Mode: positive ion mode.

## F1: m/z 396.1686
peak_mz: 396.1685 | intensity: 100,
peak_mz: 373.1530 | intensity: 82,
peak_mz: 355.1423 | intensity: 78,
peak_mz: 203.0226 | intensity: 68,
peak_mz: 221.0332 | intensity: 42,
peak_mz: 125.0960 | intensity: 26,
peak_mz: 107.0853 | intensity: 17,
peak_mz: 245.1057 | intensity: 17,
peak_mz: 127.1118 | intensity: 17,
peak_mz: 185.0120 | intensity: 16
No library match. No confident formula. Small ions: 127.1118 C8H15O+, 125.0960 C8H13O+, 107.0853 C8H11+. Eluted at 305 s.

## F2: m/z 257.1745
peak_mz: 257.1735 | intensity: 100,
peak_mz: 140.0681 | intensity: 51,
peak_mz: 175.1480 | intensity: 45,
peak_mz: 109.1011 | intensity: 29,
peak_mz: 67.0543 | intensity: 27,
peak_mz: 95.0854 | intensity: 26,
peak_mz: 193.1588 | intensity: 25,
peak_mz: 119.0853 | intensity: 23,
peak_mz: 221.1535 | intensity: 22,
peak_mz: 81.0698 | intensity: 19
The ion is C14H25O4+. Estimated probability 1.00. Eluted at 305 s.

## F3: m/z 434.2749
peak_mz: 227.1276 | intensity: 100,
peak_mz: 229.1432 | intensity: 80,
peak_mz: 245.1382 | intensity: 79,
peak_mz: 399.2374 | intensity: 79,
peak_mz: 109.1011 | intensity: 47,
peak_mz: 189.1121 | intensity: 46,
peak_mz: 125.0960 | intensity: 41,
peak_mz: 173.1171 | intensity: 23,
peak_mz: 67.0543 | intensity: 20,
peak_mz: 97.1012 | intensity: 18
C21H40NO8+; most likely C21H36O8 as [M+NH4]+. No structure assigned. Estimated probability 0.98. Eluted at 304 s.

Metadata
MS platform: Q Exactive
Sample: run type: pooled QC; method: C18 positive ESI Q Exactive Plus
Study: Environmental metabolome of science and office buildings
